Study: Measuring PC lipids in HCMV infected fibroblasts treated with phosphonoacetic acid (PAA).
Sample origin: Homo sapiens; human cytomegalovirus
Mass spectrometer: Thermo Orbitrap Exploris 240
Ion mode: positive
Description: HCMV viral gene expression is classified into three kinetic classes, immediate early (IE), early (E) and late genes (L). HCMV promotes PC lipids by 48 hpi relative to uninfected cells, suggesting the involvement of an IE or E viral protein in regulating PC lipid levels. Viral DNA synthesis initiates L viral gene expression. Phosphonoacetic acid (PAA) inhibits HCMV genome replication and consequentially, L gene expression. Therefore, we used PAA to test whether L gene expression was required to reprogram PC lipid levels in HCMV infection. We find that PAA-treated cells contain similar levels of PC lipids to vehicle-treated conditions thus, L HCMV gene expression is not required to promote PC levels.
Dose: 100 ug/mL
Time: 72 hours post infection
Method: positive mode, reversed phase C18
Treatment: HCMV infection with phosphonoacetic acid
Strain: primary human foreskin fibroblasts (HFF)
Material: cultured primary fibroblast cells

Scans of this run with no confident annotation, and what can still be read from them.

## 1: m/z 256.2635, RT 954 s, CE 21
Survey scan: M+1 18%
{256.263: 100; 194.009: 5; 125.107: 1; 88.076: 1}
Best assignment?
Ion formula C16H34NO+; adduct and structure open. May be an in-source fragment.

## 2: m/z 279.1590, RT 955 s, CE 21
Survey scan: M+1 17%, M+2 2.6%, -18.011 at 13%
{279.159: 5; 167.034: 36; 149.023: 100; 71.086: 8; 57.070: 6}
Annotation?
[M+H]+ of C16H22O4; best candidate, uncertain: MEHP, CCCCC(CC)COC(=O)c1ccccc1C(=O)O. Class: Benzene and substituted derivatives.
Peak assignments: m/z 279.159 C16H23O4+ (precursor); m/z 167.034 C8H7O4+; m/z 149.023 C8H5O3+; m/z 71.086 C5H11+; m/z 57.070 C4H9+
Ranked candidates for C16H22O4 [M+H]+: MEHP, CCCCC(CC)COC(=O)c1ccccc1C(=O)O: 0.67; Octyl hydrogen phthalate, CCCCCCCCOC(=O)c1ccccc1C(=O)O: 0.04; not listed: 0.29

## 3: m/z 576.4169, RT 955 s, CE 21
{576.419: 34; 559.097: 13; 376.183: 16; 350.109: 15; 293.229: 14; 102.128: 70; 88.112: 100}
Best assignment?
No formula scored well. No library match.

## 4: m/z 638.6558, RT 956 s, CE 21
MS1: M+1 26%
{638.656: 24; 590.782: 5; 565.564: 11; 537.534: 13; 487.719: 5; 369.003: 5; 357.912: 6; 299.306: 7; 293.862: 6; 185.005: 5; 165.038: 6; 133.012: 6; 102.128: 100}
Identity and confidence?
Tentative formulas, best first: C40H84N3O2+ (43% of fragment height). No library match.

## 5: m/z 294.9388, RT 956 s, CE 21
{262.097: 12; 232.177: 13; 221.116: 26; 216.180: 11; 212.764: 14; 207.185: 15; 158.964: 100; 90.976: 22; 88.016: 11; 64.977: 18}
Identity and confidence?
Reads as inorganic or metal-containing ion.

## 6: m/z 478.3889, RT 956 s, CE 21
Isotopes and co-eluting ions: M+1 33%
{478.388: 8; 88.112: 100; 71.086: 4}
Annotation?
Best ion formula, uncertain: C29H52NO4+.
Peak assignments: m/z 478.388 C29H52NO4+ (precursor); m/z 88.112 C5H14N+; m/z 71.086 C5H11+

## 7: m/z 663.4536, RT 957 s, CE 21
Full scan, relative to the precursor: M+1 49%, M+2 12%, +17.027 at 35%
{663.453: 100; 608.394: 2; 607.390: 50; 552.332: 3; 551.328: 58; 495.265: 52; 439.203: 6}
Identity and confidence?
Likely Tris(2,4-di-tert-butylphenyl)phosphate, CC(C)(C)c1ccc(OP(=O)(Oc2ccc(C(C)(C)C)cc2C(C)(C)C)Oc2ccc(C(C)(C)C)cc2C(C)(C)C)c(C(C)(C)C)c1 (C42H63O4P, [M+H]+). Class: Organic phosphoric acids and derivatives.
Peak assignments: m/z 663.453 C42H64O4P+ (precursor); m/z 607.390 C38H56O4P+ loss of C4H8; m/z 551.328 C34H48O4P+; m/z 495.265 C30H40O4P+; m/z 439.203 C26H32O4P+
Ranked candidates for C42H63O4P [M+H]+: Tris(2,4-di-tert-butylphenyl)phosphate, CC(C)(C)c1ccc(OP(=O)(Oc2ccc(C(C)(C)C)cc2C(C)(C)C)Oc2ccc(C(C)(C)C)cc2C(C)(C)C)c(C(C)(C)C)c1: 0.81; not listed: 0.19

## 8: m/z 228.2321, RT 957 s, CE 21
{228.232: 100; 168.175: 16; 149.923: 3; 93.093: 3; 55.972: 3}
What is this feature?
C14H30NO+; most likely C14H29NO as [M+H]+. No structure assigned.
Peak assignments: m/z 228.232 C14H30NO+ (precursor); m/z 168.175 C11H22N+ loss of C3H8O

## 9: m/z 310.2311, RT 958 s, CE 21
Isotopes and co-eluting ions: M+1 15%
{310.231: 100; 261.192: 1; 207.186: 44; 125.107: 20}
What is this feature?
Best ion formula, uncertain: C17H32N3S+.
Peak assignments: m/z 310.231 C17H32N3S+ (precursor); m/z 207.186 C13H23N2+; m/z 125.107 C7H13N2+
Ranked candidates for C17H31N3S [M+H]+: N,N'-dicyclohexylthiomorpholine-4-carboximidamide, C1CCC(N=C(NC2CCCCC2)N2CCSCC2)CC1: 0.14; not listed: 0.86

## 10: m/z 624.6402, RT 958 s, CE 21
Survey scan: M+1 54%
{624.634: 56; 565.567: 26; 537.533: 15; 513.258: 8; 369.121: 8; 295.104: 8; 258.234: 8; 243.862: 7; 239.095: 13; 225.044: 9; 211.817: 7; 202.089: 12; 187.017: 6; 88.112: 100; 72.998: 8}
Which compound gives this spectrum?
Losses from the precursor: C3H9N to 565.567. Tentative formulas, best first: C39H82N3O2+ (40% of fragment height). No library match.

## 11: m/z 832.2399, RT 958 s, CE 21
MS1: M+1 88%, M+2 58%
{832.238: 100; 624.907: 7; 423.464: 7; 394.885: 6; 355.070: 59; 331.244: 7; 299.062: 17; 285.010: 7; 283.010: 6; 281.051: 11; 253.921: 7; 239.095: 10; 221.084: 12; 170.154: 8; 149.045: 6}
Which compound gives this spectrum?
No formula scored well. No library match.

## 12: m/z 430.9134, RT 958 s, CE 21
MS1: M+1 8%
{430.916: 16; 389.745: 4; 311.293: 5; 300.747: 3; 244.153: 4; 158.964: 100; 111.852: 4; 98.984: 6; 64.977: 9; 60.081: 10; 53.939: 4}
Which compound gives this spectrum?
Reads as inorganic or metal-containing ion. This scan alone may not settle the call.

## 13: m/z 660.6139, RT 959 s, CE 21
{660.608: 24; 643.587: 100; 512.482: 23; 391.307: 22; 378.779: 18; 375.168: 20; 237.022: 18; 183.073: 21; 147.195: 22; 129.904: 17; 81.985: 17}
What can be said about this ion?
Losses from the precursor: NH3 to 643.587. Tentative formulas, best first: C39H82NO6+ (29% of fragment height). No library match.

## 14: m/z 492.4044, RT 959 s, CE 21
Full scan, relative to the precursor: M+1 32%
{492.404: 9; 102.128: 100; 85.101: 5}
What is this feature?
Best ion formula, uncertain: C30H54NO4+.
Peak assignments: m/z 492.404 C30H54NO4+ (precursor); m/z 102.128 C6H16N+; m/z 85.101 C6H13+

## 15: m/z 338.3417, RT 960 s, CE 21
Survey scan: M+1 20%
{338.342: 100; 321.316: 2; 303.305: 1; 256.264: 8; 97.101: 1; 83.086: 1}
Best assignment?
C22H44NO+; most likely C22H43NO as [M+H]+. No structure assigned.
Peak assignments: m/z 338.342 C22H44NO+ (precursor); m/z 321.316 C22H41O+ loss of NH3; m/z 303.305 C22H39+ loss of H2O + NH3; m/z 256.264 C16H34NO+ loss of C6H10; m/z 97.101 C7H13+; m/z 83.086 C6H11+
Ranked candidates for C22H43NO [M+H]+: N-cyclohexylhexadecanamide, CCCCCCCCCCCCCCCC(=O)NC1CCCCC1: 0.11; not listed: 0.89
